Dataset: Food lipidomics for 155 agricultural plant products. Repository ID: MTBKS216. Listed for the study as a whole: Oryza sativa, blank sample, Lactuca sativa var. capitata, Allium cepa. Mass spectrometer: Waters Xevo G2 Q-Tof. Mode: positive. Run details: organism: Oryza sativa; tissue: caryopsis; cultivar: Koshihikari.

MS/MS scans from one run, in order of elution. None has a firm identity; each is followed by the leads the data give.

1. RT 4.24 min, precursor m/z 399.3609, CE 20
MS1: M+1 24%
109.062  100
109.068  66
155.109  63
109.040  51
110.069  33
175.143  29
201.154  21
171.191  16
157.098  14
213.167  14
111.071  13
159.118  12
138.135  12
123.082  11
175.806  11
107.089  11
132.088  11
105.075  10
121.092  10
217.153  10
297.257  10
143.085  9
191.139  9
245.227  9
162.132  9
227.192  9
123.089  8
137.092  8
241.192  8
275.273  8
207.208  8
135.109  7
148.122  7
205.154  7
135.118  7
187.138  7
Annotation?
Ion formula probably C28H47O+. A better scan would help confirm this. Some main peaks are unassigned, so the spectrum may be mixed.

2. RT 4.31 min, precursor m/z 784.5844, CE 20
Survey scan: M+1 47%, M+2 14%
184.073  100 <C5H15NO4P+>
784.585  22 <C44H83NO8P+ precursor>
185.075  6
184.109  1
Annotation?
Likely formula C44H82NO8P ([M+H]+, ion C44H83NO8P+). (p = 0.82)

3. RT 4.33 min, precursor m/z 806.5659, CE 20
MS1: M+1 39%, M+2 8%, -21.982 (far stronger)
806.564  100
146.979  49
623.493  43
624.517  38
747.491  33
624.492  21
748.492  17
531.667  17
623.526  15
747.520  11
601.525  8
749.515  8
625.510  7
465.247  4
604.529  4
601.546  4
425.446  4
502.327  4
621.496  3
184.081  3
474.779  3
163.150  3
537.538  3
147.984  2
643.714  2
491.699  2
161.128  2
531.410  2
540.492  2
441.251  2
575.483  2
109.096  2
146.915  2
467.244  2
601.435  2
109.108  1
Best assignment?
Ion formula probably C44H82NNaO8P+.

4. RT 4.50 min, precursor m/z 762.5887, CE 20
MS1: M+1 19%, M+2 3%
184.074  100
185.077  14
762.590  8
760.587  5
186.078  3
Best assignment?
Likely the lipid PC 34:1 (C42H82NO8P, [M+H]+). The selected precursor is its M+2 isotope peak. (p = 0.78)

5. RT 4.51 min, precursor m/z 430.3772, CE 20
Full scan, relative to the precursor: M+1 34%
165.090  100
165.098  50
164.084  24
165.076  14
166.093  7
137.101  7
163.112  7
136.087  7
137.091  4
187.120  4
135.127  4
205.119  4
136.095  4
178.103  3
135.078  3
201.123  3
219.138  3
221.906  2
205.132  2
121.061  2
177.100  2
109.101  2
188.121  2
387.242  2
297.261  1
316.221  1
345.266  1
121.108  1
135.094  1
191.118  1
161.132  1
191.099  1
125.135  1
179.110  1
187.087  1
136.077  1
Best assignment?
By mass alone: 163.112 C11H15O+, 136.087 C7H10N3+.

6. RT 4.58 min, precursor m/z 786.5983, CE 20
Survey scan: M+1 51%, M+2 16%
184.073  100 <C5H15NO4P+>
786.598  24 <C44H85NO8P+ precursor>
185.077  6
Identity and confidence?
Composition C44H85NO8P+; not identified further. A better scan would help confirm this. (p = 0.98)

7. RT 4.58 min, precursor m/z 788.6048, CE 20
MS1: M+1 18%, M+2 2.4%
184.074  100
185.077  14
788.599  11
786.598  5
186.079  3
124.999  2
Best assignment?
Composition C44H85NO8P+; not identified further. Likely class: Glycerophospholipids. The selected precursor is its M+2 isotope peak. (p = 0.97)

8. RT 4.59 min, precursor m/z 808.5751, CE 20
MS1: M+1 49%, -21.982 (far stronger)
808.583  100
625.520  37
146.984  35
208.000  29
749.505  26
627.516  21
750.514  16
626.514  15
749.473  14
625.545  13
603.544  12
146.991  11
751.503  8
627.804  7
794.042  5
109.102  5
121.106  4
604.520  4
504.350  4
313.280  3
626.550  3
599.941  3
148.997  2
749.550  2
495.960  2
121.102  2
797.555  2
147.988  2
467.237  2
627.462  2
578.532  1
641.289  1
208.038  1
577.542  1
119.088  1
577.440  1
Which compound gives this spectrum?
Neutral losses: C3H9N to 749.505. By mass alone: 109.102 C8H13+.

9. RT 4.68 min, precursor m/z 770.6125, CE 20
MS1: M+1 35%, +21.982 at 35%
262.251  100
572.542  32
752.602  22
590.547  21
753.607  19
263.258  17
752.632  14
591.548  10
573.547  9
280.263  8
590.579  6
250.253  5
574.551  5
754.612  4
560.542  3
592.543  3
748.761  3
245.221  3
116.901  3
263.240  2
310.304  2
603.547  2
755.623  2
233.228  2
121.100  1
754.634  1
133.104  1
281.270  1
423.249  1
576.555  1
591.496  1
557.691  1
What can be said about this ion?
Composition C44H84NO9+; not identified further. A better scan would help confirm this.

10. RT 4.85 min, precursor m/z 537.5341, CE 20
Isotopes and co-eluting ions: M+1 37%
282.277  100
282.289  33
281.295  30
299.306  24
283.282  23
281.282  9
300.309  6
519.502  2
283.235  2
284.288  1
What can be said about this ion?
Composition C34H69N2O2+; not identified further. A better scan would help confirm this.

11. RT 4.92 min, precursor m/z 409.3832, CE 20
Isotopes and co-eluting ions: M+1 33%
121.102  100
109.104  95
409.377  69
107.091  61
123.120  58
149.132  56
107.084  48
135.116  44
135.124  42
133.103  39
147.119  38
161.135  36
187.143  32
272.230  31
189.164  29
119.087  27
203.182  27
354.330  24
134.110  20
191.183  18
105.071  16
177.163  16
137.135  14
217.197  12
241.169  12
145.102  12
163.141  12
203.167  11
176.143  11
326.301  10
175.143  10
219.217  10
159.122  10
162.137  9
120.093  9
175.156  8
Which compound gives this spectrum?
By mass alone: 149.132 C11H17+, 145.102 C11H13+, 135.116 C10H15+.

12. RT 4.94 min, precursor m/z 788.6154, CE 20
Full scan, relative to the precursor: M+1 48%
184.075  100 <C12H10NO+>
788.617  28 <C44H87NO8P+ precursor>
185.079  4
184.031  2
185.070  1
What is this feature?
Likely formula C44H86NO8P ([M+H]+, ion C44H87NO8P+). (p = 0.87)

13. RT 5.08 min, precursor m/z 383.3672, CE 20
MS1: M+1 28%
109.102  100 <C8H13+>
161.132  54 <C12H17+>
121.101  50 <C9H13+>
147.114  41
105.067  39
119.086  39 <C9H11+>
383.369  29 <C28H47+ precursor>
121.096  24
123.119  21
107.086  21 <C8H11+>
147.124  20
135.115  18
133.101  18 <C10H13+>
105.074  17
175.147  17 <C13H19+>
215.186  16
215.175  14
151.156  11
173.136  10
149.132  10 <C11H17+>
187.153  10
243.192  9
173.128  9
145.104  9
203.186  9
148.126  8
176.152  8
159.123  8
189.164  7 <C14H21+>
273.262  7
131.088  7
261.267  7
159.106  7
203.175  6
122.102  6
162.140  6
Annotation?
Ion formula probably C28H47+. Likely class: Steroids and steroid derivatives. (p = 0.56).
Candidates, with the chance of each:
0.05 CC(C)CC=CC(C)C1CCC2C3CC=C4CC(C)CCC4(C)C3CCC12C as [M+H]+
0.04 CC1=CC2=CCC3C(CCC4(C)C(C(C)CCCC(C)C)CCC34)C2(C)CC1 as [M+H]+
0.04 Campesterol, CC(C)C(C)CCC(C)C1CCC2C3CC=C4CC(O)CCC4(C)C3CCC12C as [M+H-H2O]+
0.87 something else

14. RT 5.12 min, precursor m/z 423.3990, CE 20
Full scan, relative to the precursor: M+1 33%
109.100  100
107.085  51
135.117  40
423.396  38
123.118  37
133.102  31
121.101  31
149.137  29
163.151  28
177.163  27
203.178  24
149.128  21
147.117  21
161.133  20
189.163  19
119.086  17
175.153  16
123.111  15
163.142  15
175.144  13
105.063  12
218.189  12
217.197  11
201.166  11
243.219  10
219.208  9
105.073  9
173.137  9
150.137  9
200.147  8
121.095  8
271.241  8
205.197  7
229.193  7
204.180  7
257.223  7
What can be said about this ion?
Ion formula probably C31H51+. A better scan would help confirm this.

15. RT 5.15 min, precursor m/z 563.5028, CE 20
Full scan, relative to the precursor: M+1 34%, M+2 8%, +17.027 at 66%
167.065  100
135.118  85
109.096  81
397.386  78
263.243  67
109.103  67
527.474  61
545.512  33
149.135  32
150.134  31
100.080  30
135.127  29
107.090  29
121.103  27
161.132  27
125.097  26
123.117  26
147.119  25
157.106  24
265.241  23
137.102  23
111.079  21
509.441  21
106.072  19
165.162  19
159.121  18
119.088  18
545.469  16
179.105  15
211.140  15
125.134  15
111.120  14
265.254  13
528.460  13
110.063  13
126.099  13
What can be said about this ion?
Ion formula probably C36H67O4+. Some main peaks are unassigned, so the spectrum may be mixed.

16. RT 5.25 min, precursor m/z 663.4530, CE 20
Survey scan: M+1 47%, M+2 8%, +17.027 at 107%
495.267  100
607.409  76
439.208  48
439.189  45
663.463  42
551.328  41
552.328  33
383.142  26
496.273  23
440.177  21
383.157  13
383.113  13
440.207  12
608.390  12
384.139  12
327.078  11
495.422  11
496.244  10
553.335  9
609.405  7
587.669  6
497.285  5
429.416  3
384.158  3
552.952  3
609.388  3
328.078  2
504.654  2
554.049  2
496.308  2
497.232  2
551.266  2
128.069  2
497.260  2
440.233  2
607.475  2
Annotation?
[M+H]+ of C42H63O4P; best candidate, uncertain: Tris(2,4-di-tert-butylphenyl)phosphate, CC(C)(C)c1ccc(OP(=O)(Oc2ccc(C(C)(C)C)cc2C(C)(C)C)Oc2ccc(C(C)(C)C)cc2C(C)(C)C)c(C(C)(C)C)c1.
